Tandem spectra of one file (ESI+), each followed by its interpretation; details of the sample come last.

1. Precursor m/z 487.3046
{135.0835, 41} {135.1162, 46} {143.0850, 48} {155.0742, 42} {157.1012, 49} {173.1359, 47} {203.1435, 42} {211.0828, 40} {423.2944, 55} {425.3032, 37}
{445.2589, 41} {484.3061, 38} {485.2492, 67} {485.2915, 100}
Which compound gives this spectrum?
Precursor loses C3H6 to 445.2589. It comes off at 4.0 min.

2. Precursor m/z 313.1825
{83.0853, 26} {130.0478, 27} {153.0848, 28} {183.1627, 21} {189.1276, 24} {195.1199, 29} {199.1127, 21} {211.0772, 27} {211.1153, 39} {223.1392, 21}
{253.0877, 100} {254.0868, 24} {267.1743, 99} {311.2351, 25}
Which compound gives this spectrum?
Best ion formula, uncertain: C20H25O3+. A better scan would help confirm this. Some main peaks are unassigned, so the spectrum may be mixed. It comes off at 4.1 min.

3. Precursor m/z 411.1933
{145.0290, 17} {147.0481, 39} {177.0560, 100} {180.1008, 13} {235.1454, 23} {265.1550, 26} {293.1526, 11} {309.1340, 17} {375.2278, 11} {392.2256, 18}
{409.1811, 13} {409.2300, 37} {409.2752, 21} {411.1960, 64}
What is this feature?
Best ion formula, uncertain: C23H27N2O5+. (p = 0.61). It comes off at 3.9 min.
Possible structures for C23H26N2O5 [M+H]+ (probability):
COc1cc(C=CC(=O)NCCCCNC(=O)C=Cc2ccc(O)cc2)ccc1O: 0.38
none of these: 0.62
Peaks:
411.1960 C23H27N2O5+ (precursor)
265.1550 C14H21N2O3+
235.1454 C13H19N2O2+
177.0560 C10H9O3+
145.0290 C9H5O2+

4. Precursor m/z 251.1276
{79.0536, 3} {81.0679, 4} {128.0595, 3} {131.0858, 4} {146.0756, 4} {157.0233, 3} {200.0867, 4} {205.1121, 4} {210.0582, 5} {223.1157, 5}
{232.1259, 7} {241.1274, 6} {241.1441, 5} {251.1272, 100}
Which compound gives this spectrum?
Best ion formula, uncertain: C12H20NaO4+. A better scan would help confirm this. It comes off at 4.3 min.

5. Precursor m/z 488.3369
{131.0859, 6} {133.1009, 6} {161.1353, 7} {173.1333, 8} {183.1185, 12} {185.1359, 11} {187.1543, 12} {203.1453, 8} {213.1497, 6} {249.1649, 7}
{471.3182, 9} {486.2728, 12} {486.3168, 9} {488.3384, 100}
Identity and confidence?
Best ion formula, uncertain: C29H46NO5+. A better scan would help confirm this. It comes off at 4.1 min.

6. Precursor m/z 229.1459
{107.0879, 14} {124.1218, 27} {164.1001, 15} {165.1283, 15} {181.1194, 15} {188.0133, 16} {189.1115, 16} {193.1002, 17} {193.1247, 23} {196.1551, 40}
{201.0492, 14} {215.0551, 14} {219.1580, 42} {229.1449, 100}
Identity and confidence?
Best ion formula, uncertain: C12H21O4+. A better scan would help confirm this. Some main peaks are unassigned, so the spectrum may be mixed. It comes off at 4.3 min.

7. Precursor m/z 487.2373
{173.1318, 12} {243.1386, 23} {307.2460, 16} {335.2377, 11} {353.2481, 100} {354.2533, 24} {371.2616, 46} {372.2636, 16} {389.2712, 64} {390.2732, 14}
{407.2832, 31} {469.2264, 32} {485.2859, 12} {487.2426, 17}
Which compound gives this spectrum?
Likely formula C24H38O8S ([M+H]+, ion C24H39O8S+). (p = 0.78). It comes off at 4.4 min.
Peaks:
487.2426 C24H39O8S+ (precursor)
469.2264 C24H37O7S+
407.2832 C24H39O5+
389.2712 C24H37O4+
371.2616 C21H39O3S+
243.1386 C16H19O2+
173.1318 C13H17+

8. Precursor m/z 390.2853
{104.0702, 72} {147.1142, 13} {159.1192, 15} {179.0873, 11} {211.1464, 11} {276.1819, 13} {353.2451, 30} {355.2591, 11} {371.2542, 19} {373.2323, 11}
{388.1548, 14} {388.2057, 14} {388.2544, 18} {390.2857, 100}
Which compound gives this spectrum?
Small ions: 104.0702 C4H10NO2+. It comes off at 4.1 min.

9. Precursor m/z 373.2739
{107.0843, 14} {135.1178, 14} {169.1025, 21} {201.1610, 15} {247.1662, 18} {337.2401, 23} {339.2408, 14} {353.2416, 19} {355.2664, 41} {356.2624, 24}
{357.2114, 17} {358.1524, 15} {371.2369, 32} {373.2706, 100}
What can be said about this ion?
Small ions: 169.1025 C13H13+, 135.1178 C10H15+. It comes off at 4.4 min.

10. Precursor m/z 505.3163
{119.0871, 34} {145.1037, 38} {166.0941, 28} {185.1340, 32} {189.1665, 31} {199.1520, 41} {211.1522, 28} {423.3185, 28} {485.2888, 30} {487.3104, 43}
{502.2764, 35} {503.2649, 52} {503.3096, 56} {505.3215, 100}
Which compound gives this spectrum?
Best ion formula, uncertain: C29H45O7+. It comes off at 4.3 min.

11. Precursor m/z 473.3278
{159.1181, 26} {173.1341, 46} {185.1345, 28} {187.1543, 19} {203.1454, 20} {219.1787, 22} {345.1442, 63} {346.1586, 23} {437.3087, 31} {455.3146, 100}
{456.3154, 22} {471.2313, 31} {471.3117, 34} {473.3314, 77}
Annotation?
Best ion formula, uncertain: C29H45O5+. It comes off at 4.4 min.

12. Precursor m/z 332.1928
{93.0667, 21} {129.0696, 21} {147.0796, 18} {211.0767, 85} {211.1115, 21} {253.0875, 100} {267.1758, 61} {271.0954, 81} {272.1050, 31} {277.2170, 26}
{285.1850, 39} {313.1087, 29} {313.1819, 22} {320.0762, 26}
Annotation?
Best ion formula, uncertain: C16H30NO4S+. A better scan would help confirm this. Some main peaks are unassigned, so the spectrum may be mixed. It comes off at 4.1 min.

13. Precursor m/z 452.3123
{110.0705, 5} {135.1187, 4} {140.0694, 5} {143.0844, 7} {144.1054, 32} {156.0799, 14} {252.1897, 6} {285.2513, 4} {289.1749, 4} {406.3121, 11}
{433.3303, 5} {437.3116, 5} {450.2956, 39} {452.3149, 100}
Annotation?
Composition C24H42N3O5+; not identified further. A better scan would help confirm this. It comes off at 4.4 min.

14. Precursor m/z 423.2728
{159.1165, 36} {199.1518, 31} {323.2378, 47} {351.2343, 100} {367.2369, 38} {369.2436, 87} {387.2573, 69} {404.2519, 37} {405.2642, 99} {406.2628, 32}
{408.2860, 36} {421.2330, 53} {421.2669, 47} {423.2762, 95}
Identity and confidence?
Composition C24H39O6+; not identified further. A better scan would help confirm this. (p = 0.93). It comes off at 4.1 min.
Possible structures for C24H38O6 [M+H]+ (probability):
CC(CCC(=O)O)C1CCC2C3C(O)CC4CC(O)CCC4(C)C3C(=O)C(O)C12C: 0.11
CC(CCC(=O)O)C1CCC2C3C(O)CC4CC(O)CCC4(C)C3(O)CC(=O)C12C: 0.11
none of these: 0.78
Peaks:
423.2762 C24H39O6+ (precursor)
405.2642 C24H37O5+
387.2573 C24H35O4+
369.2436 C24H33O3+
351.2343 C24H31O2+
323.2378 C23H31O+
159.1165 C12H15+

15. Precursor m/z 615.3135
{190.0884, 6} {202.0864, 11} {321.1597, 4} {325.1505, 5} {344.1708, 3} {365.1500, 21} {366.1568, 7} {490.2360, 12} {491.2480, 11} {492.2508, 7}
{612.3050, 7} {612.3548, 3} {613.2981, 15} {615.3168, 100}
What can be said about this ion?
Likely formula C33H44N4O6 ([M+Na]+, ion C33H44N4NaO6+). A better scan would help confirm this. (p = 0.78). It comes off at 4.1 min.
Possible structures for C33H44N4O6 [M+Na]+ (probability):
Urobilinogen, CCC1=C(C)C(Cc2[nH]c(Cc3[nH]c(CC4NC(=O)C(C)=C4CC)c(C)c3CCC(=O)O)c(CCC(=O)O)c2C)NC1=O: 0.34
none of these: 0.66
Peaks:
615.3168 C33H44N4NaO6+ (precursor)
190.0884 C11H12NO2+

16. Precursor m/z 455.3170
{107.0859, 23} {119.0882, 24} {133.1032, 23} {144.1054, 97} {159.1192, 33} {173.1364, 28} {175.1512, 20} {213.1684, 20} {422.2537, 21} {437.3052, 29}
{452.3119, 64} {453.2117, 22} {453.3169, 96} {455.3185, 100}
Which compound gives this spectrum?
Best ion formula, uncertain: C29H43O4+. Some main peaks are unassigned, so the spectrum may be mixed. It comes off at 4.4 min.

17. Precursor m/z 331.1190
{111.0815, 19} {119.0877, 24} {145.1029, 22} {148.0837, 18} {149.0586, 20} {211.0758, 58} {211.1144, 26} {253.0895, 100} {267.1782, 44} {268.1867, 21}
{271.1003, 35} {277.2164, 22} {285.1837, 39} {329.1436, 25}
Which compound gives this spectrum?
Best ion formula, uncertain: C18H19O6+. Some main peaks are unassigned, so the spectrum may be mixed. It comes off at 4.1 min.

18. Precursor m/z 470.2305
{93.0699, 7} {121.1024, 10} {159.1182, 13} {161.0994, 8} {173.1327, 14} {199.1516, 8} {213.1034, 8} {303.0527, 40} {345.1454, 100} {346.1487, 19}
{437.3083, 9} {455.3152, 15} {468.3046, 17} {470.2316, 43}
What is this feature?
Small ions: 159.1182 C12H15+, 121.1024 C9H13+. It comes off at 4.4 min.

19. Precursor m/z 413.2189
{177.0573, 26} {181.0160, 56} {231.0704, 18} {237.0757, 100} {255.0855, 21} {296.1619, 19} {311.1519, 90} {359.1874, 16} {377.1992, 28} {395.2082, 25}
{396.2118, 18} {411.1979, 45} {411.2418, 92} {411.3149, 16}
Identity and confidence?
Precursor loses H2O to 395.2082, 2 H2O to 377.1992, 3 H2O to 359.1874. It comes off at 4.0 min.

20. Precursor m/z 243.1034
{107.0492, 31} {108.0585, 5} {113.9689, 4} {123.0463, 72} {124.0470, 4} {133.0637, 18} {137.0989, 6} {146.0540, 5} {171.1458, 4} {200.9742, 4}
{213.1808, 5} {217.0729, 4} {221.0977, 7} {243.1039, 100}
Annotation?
Likely formula C15H14O3 ([M+H]+, ion C15H15O3+). It comes off at 4.4 min.

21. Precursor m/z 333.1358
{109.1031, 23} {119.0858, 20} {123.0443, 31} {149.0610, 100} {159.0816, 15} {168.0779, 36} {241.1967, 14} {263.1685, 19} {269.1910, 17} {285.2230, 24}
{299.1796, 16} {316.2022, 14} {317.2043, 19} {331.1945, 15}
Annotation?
Best ion formula, uncertain: C18H21O6+. A better scan would help confirm this. It comes off at 4.0 min.

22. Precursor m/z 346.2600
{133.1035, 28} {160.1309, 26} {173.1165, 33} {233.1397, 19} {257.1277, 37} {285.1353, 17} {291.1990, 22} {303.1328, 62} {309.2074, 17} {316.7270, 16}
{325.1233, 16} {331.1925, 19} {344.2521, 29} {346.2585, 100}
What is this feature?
Best ion formula, uncertain: C18H36NO5+. This spectrum alone may not be enough to confirm it. Some main peaks are unassigned, so the spectrum may be mixed. It comes off at 4.0 min.

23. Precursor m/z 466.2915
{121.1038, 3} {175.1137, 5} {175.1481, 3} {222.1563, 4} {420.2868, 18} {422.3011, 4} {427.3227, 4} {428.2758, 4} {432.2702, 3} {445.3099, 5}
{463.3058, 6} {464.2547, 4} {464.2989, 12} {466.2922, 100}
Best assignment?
Precursor loses CO2 to 422.3011, CH2O2 to 420.2868. It comes off at 4.2 min.

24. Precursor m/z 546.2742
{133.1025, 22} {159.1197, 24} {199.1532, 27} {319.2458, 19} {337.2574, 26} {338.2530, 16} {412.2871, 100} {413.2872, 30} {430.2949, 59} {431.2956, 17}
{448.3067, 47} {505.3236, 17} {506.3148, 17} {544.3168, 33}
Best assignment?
Best ion formula, uncertain: C26H44NO9S+. (p = 0.75). It comes off at 4.4 min.
Possible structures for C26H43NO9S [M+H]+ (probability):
CC(CCC(=O)NCC(=O)O)C1CCC2C3C(O)CC4CC(OS(=O)(=O)O)CCC4(C)C3CC(O)C12C: 0.29
CC(CCC(=O)NCC(=O)O)C1CCC2C3C(OS(=O)(=O)O)CC4CC(O)CCC4(C)C3CC(O)C12C: 0.19
Cholane glycine derivative, CC(CCC(=O)NCC(=O)O)C1CCC2C3C(O)CC4CC(O)CCC4(C)C3CC(OS(=O)(=O)O)C12C: 0.04
none of these: 0.48
Peaks:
448.3067 C26H42NO5+
412.2871 C23H42NO3S+
199.1532 C12H23S+
159.1197 C9H19S+
133.1025 C10H13+

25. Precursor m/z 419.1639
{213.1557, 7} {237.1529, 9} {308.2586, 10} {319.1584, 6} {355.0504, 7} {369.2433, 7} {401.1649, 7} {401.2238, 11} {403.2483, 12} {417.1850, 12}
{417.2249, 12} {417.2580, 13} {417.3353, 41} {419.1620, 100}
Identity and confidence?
Composition C19H28N2NaO5S+; not identified further. This ion alone may not settle the call. It comes off at 4.2 min.

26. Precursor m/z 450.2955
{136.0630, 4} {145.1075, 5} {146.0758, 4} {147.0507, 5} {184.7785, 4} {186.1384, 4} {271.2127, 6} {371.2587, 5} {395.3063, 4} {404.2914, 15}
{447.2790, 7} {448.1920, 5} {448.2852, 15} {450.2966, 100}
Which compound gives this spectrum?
Best ion formula, uncertain: C24H40N3O5+. A better scan would help confirm this. It comes off at 4.3 min.

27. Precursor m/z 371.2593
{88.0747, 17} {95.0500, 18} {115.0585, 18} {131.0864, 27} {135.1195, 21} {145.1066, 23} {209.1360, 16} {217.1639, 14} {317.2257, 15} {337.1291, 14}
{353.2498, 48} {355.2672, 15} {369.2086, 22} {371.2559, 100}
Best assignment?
Best ion formula, uncertain: C24H35O3+. It comes off at 4.3 min.

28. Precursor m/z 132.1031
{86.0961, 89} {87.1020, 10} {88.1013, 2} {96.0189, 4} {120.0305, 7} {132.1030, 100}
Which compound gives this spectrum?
[M+H]+ of C6H13NO2; a weak lead is Leucine, CC(C)CC(N)C(=O)O or something close to it. (p = 0.60). It comes off at 4.3 min.
Possible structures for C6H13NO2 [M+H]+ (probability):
Leucine, CC(C)CC(N)C(=O)O: 0.60
Isoleucine, CCC(C)C(N)C(=O)O: 0.09
none of these: 0.31
Peaks:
132.1030 C6H14NO2+ (precursor)
86.0961 C5H12N+

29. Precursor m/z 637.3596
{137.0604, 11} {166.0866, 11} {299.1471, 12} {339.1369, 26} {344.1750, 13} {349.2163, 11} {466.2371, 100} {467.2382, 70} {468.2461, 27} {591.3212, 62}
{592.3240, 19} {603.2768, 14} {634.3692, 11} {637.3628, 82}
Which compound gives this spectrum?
Precursor loses C2H6O to 591.3212. It comes off at 4.3 min.

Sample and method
Organism or sample type: Mus musculus
Instrument: maXis
Preparation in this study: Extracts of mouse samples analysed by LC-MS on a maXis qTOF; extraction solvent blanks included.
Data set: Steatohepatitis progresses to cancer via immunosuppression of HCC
